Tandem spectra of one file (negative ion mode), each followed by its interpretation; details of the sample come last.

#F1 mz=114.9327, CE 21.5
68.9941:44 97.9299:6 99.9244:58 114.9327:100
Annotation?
Reads as inorganic or metal-containing ion. A better scan would help confirm this. The spectrum may be mixed. RT 14.2 min.

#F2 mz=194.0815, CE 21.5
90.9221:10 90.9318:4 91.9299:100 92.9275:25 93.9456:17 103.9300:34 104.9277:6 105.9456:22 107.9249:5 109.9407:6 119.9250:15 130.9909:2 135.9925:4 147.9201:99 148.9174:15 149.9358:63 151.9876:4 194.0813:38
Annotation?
Reads as inorganic or metal-containing ion. The spectrum may be mixed. RT 14.3 min.

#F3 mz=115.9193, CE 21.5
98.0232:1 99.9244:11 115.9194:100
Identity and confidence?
Reads as inorganic or metal-containing ion. RT 14.3 min.

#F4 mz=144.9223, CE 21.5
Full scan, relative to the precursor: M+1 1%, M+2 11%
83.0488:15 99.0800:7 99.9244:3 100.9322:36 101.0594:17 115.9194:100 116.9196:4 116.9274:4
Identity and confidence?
Reads as inorganic or metal-containing ion. RT 14.3 min.

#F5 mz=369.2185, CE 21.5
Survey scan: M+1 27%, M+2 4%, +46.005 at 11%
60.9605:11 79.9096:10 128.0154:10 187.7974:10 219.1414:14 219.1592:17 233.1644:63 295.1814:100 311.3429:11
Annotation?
Ion formula probably C22H29N2O3-. A better scan would help confirm this. RT 14.3 min.

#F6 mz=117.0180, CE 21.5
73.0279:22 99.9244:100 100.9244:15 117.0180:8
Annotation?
Reads as inorganic or metal-containing ion. The spectrum may be mixed. RT 14.3 min.

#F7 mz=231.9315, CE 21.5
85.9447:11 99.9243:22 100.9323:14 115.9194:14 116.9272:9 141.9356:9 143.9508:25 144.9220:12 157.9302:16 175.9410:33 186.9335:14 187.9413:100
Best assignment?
Reads as inorganic or metal-containing ion. RT 14.3 min.

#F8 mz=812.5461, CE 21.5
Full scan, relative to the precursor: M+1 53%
63.9882:5 179.9485:4 277.2180:5[C18H29O2-] 279.2330:100[C18H31O2-] 281.2490:55[C18H33O2-] 532.3084:6 752.5492:7 812.5446:96[C44H79NO10P- (precursor)]
Which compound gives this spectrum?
Ion C44H79NO10P-, likely [M-H]- of C44H80NO10P; structure open. Class: Glycerophospholipids. RT 14.3 min.

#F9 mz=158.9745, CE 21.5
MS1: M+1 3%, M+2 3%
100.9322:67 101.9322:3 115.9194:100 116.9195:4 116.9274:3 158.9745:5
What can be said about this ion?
Reads as inorganic or metal-containing ion. RT 14.3 min.

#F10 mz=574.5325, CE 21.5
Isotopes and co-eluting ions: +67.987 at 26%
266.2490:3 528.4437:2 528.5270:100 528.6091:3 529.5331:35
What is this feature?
Reads as inorganic or metal-containing ion. A better scan would help confirm this. RT 14.3 min.

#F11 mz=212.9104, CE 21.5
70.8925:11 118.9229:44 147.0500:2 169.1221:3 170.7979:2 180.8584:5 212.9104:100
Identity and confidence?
Reads as inorganic or metal-containing ion. A better scan would help confirm this. RT 14.3 min.

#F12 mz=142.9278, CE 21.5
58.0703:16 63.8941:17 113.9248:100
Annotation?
Reads as inorganic or metal-containing ion. A better scan would help confirm this. The spectrum may be mixed. RT 14.3 min.

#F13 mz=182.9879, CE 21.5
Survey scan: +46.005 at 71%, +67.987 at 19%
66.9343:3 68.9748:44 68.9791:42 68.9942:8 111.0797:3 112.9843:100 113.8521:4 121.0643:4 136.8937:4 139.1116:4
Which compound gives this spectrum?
Reads as inorganic or metal-containing ion. RT 14.3 min.

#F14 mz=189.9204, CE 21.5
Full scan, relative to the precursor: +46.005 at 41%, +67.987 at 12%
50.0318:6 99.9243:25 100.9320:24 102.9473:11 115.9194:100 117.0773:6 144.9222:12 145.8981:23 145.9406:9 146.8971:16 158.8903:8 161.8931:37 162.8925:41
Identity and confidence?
Reads as inorganic or metal-containing ion. RT 14.3 min.

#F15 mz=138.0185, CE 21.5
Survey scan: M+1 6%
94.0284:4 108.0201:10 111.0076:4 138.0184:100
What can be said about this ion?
Reads as inorganic or metal-containing ion. A better scan would help confirm this. RT 14.3 min.

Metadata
Sample origin: Solanum lycopersicum
MS platform: Thermo Q Exactive Plus Orbitrap
Sample: strain: Moneymaker; extract: isopropanol/chloroform/methanol lipid extraction; material: roots; treatment: control (no waterlogging); method: C30 reversed phase, negative mode; chromatography: Reversed phase; Thermo Accucore C30 (150 x 2.1mm,2.6um)
Dataset: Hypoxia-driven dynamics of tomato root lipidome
